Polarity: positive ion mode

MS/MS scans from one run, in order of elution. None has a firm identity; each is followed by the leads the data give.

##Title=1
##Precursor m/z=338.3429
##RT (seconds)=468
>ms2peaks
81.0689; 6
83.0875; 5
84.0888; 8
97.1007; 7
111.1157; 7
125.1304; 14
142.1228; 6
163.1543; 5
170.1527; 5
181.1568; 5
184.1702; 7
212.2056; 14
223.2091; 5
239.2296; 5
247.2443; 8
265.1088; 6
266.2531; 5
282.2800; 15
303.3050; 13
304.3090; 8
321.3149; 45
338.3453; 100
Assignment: Mass differences fit NH3 to 321.3149, H2O + NH3 to 303.3050, C4H8 to 282.2800. By mass alone: 142.1228 C8H16NO+, 111.1157 C8H15+, 97.1007 C7H13+.

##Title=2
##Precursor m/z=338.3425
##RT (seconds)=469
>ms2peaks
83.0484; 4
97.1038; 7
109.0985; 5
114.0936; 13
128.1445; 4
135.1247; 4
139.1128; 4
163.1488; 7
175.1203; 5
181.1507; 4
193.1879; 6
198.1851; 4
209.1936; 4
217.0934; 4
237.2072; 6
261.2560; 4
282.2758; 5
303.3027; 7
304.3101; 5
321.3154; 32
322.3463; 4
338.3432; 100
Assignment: Ion formula probably C22H44NO+.

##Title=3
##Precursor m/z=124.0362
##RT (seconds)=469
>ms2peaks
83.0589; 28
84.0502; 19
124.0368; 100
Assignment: Ion formula probably C4H7NNaO2+. This scan alone may not settle the call.

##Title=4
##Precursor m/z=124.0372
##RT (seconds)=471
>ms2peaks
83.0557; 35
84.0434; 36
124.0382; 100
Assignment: Ion formula probably C4H7NNaO2+. This scan alone may not settle the call. Estimated probability 0.63.
Peak formulas, by exact mass: m/z 84.0434 C4H6NO+; m/z 124.0382 C4H7NNaO2+ (precursor)

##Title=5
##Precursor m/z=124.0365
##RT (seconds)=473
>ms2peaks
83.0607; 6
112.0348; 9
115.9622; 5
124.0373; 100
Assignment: Ion formula probably C4H7NNaO2+. This scan alone may not settle the call.

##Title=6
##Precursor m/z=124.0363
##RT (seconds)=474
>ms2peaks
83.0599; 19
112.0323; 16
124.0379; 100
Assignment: Ion formula probably C4H7NNaO2+. This scan alone may not settle the call.

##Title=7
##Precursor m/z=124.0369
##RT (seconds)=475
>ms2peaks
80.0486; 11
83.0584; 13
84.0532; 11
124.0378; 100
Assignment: Ion formula probably C4H7NNaO2+. This scan alone may not settle the call.

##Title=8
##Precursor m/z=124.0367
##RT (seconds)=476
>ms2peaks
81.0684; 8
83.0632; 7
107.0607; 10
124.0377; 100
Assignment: Ion formula probably C4H7NNaO2+. This scan alone may not settle the call.
